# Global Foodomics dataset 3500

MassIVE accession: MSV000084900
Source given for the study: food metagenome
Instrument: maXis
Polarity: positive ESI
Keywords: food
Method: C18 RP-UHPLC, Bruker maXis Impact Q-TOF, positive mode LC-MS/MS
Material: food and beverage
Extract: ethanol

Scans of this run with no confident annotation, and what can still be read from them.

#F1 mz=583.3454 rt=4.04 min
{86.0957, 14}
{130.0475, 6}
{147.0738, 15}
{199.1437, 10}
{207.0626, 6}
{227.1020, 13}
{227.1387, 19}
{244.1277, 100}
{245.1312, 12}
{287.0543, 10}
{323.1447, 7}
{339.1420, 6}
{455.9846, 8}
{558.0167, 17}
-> By mass alone: 86.0957 C5H12N+.

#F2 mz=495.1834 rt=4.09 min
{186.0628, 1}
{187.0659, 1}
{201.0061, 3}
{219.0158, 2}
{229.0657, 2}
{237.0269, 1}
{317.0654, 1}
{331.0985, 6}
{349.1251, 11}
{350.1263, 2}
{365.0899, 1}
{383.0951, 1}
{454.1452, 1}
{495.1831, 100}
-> Ion C22H32NaO11+, likely [M+Na]+ of C22H32O11; structure open. This scan alone may not settle the call.
Ranked candidates for C22H32O11 [M+Na]+: 13% Eugenol rutinoside, C=CCc1ccc(OC2OC(COC3OC(C)C(O)C(O)C3O)C(O)C(O)C2O)c(OC)c1; 87% something else

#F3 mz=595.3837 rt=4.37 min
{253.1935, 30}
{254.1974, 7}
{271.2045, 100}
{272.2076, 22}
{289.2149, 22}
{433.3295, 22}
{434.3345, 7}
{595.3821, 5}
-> Ion C33H55O9+, likely [M+H]+ of C33H54O9; structure open.
Peak assignments: 253.1935 C19H25+; 271.2045 C19H27O+; 289.2149 C19H29O2+; 433.3295 C27H45O4+; 595.3821 C33H55O9+ (precursor)
